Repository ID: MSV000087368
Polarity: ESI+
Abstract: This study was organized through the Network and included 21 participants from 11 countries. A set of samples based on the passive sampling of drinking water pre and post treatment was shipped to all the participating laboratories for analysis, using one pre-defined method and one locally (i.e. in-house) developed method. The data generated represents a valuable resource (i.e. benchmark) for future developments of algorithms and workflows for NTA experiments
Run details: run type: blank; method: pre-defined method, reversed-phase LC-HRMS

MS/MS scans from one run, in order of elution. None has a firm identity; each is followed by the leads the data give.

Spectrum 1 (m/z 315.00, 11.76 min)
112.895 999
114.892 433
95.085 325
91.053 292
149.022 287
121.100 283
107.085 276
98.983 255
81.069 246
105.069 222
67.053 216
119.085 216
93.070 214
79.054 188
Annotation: Reads as inorganic or metal-containing ion. This scan alone may not settle the call.

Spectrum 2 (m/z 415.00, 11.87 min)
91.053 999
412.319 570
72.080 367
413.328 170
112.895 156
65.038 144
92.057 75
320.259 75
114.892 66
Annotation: Reads as inorganic or metal-containing ion. This scan alone may not settle the call.

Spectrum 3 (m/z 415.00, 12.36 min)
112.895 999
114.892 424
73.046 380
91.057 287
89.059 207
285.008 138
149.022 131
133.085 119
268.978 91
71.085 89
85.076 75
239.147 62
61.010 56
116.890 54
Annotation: Reads as inorganic or metal-containing ion. This scan alone may not settle the call.
